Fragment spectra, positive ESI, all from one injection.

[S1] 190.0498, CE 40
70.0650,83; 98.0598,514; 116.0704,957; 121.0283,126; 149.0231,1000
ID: Best ion formula, uncertain: C10H8NO3+. The spectrum may be mixed. Elutes at 471 s.

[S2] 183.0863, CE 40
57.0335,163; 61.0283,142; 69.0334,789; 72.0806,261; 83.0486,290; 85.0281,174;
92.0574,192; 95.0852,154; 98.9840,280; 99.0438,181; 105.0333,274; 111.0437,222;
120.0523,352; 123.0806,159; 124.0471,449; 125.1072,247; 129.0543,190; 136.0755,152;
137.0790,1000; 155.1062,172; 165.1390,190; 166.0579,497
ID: Low-mass fragments fit 72.0806 C4H10N+, 61.0283 C2H5O2+. No formula scored well. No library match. The spectrum may be mixed. Elutes at 475 s.

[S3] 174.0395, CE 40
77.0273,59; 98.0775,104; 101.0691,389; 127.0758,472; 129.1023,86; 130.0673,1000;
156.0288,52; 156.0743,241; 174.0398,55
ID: Composition C6H8NO5+; not identified further. A better scan would help confirm this. Some main peaks are unassigned, so the spectrum may be mixed. The spectrum may be mixed. Elutes at 473 s.

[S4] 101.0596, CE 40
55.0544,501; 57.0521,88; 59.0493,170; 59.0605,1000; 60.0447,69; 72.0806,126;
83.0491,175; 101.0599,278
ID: Precursor loses CH2O2 to 55.0544. Low-mass fragments fit 83.0491 C5H7O+, 60.0447 C2H6NO+, 59.0605 C2H7N2+, 59.0493 C3H7O+, 55.0544 C4H7+. No formula scored well. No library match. The spectrum may be mixed. Elutes at 469 s.

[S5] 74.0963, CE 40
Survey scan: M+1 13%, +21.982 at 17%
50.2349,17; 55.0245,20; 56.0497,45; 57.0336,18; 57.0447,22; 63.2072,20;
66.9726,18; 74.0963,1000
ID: Composition C4H12N+; not identified further. Elutes at 469 s.

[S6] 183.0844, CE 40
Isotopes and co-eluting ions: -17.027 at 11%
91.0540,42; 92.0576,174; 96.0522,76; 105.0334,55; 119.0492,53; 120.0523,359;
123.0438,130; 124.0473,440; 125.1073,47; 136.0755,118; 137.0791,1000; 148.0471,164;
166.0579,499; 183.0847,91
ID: Composition C9H12NO3+; not identified further. What was isolated is the M+1 isotope of that ion. Elutes at 469 s.

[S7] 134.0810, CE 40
58.0652,796 (C3H8N+); 59.0492,127 (C3H7O+); 70.0650,219 (C4H8N+); 72.0807,102 (C4H10N+); 74.0236,625 (C2H4NO2+); 74.0598,881 (C3H8NO+);
76.0756,158 (C3H10NO+); 79.0539,222; 86.0963,139; 88.0392,143 (C3H6NO2+); 88.0756,797 (C4H10NO+); 98.0964,242;
106.0650,169; 116.0698,117 (C5H10NO2+); 116.1068,1000; 134.0807,329 (C5H12NO3+ (precursor))
ID: Composition C5H12NO3+; not identified further. Another ion of the same compound would help confirm this. Confidence 0.98. The spectrum may be mixed. Elutes at 469 s.

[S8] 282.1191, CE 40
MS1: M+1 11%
150.0772,1000 (C6H8N5+); 282.1190,94 (C11H16N5O4+ (precursor))
ID: Best ion formula, uncertain: C11H16N5O4+. Confidence 0.88. Elutes at 472 s.

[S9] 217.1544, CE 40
55.0543,164 (C4H7+); 69.0698,60 (C5H9+); 72.0806,189 (C4H10N+); 83.0490,366 (C5H7O+); 84.0805,84 (C5H10N+); 87.0438,47 (C4H7O2+);
89.0232,49 (C3H5O3+); 89.0595,96 (C4H9O2+); 101.0596,164 (C5H9O2+); 102.0549,108 (C4H8NO2+); 111.0439,755 (C6H7O2+); 113.0593,51 (C6H9O2+);
127.0753,82 (C7H11O2+); 128.1067,42 (C7H14NO+); 129.0543,121 (C6H9O3+); 144.1015,53 (C7H14NO2+); 155.0700,1000; 157.1331,63 (C8H17N2O+);
173.0806,794; 199.0954,95; 200.1280,215 (C10H18NO3+); 217.1545,329 (C10H21N2O3+ (precursor))
ID: Likely formula C10H20N2O3 ([M+H]+, ion C10H21N2O3+). Confidence 0.96. The spectrum may be mixed. Elutes at 472 s.

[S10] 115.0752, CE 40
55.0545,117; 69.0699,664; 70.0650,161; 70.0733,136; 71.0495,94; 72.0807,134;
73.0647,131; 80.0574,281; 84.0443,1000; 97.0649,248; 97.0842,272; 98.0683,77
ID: Precursor loses CH2O2 to 69.0699. Low-mass fragments fit 97.0649 C6H9O+, 84.0443 C4H6NO+, 73.0647 C4H9O+, 71.0495 C4H7O+, 70.0650 C4H8N+, 69.0699 C5H9+, 55.0545 C4H7+. Often a marker: 84.0443 (glutamate or glutamine fragment), 70.0650 (proline immonium); isomers are possible. No formula scored well. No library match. The spectrum may be mixed. Elutes at 468 s.

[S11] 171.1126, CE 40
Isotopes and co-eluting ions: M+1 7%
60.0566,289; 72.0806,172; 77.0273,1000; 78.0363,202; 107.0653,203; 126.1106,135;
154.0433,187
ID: Best ion formula, uncertain: C8H15N2O2+. Elutes at 469 s.

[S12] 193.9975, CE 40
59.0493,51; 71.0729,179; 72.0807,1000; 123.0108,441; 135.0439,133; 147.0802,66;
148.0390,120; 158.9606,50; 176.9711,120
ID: Likely formula CH6O6P2 ([M+NH4]+, ion CH10NO6P2+). The spectrum may be mixed. Elutes at 470 s.

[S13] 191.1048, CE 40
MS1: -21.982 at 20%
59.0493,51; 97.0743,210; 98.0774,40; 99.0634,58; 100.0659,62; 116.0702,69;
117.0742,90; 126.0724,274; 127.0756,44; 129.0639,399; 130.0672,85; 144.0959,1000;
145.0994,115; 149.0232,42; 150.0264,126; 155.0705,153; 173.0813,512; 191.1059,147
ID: Low-mass fragments fit 59.0493 C3H7O+. No formula scored well. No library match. Elutes at 470 s.

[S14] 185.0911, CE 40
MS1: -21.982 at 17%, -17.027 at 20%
72.0806,45 (C4H10N+); 93.0608,94; 94.0641,177 (C6H8N+); 97.0558,54; 98.0593,61 (C5H8NO+); 121.0558,59;
122.0591,340 (C7H8NO+); 125.0505,178; 125.1072,56; 126.0540,334 (C6H8NO2+); 138.0822,190; 139.0859,1000 (C7H11N2O+);
141.1382,49; 150.0539,206 (C8H8NO2+); 168.0646,550 (C8H10NO3+); 185.0917,88 (C8H13N2O3+ (precursor))
ID: Likely formula C8H12N2O3 ([M+H]+, ion C8H13N2O3+). Confidence 0.90. Elutes at 469 s.

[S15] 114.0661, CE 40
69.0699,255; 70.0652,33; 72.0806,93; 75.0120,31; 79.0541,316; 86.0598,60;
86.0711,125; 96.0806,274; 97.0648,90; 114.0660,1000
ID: Best ion formula, uncertain: C4H8N3O+. This spectrum alone may not be enough to confirm it. The spectrum may be mixed. Elutes at 471 s.

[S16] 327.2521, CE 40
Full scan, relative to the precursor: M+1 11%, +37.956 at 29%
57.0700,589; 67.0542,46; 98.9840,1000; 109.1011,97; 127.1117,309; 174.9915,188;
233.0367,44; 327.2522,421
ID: Composition C19H35O4+; not identified further. Possibly formed in the source. Elutes at 471 s.

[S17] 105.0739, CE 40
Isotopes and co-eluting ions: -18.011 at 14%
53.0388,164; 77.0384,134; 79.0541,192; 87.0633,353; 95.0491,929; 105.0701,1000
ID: Best ion formula, uncertain: C4H10NO2+. What was isolated is the M+1 isotope of that ion. Elutes at 470 s.

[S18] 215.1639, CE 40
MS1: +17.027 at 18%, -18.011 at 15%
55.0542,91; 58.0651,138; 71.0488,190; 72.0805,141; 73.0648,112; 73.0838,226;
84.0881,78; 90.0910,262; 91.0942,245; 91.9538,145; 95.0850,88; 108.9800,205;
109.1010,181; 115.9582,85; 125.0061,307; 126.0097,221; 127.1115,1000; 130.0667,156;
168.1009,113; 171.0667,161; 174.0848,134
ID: Best ion formula, uncertain: C12H23O3+. This spectrum alone may not be enough to confirm it. Elutes at 470 s.

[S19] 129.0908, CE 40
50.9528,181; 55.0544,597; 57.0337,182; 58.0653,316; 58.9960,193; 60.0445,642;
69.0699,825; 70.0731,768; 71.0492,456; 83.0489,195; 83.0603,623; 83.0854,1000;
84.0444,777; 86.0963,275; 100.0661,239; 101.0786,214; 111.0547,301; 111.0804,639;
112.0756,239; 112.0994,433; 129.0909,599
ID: Precursor loses H2O to 111.0804, CH2O2 to 83.0854, C2H4O2 to 69.0699. Low-mass fragments fit 111.0804 C7H11O+, 84.0444 C4H6NO+, 83.0854 C6H11+, 83.0603 C4H7N2+, 83.0489 C5H7O+, 71.0492 C4H7O+, 69.0699 C5H9+, 60.0445 C2H6NO+, 58.0653 C3H8N+, 57.0337 C3H5O+, 55.0544 C4H7+. Often a marker: 84.0444 (glutamate or glutamine fragment); isomers are possible. No formula scored well. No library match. The spectrum may be mixed. Elutes at 474 s.

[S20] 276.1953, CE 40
57.0700,71 (C4H9+); 60.0808,104 (C3H10N+); 85.0282,1000 (C4H5O2+); 87.0439,207 (C4H7O2+); 103.0389,46; 115.0389,168;
144.1014,43 (C7H14NO2+); 161.0956,42 (C11H13O+); 177.1272,60 (C12H17O+); 217.0706,187; 217.1580,50 (C15H21O+); 233.1899,102 (C16H25O+);
234.1845,500 (C15H24NO+); 276.1936,175 (C17H26NO2+ (precursor))
ID: Best ion formula, uncertain: C17H26NO2+. Confidence 0.65. The spectrum may be mixed. Elutes at 473 s.

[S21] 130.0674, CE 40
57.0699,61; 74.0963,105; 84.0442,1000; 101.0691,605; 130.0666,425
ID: Low-mass fragments fit 57.0699 C4H9+. No formula scored well. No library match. The spectrum may be mixed. Elutes at 470 s.

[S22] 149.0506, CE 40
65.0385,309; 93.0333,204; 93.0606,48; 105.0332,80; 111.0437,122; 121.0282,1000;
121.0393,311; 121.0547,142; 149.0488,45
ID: No formula scored well. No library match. The spectrum may be mixed. Elutes at 471 s.

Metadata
Mass spectrometer: Thermo Q Exactive HF-X Orbitrap
Method: data-dependent MS/MS, positive mode
Run type: pooled QC
Sample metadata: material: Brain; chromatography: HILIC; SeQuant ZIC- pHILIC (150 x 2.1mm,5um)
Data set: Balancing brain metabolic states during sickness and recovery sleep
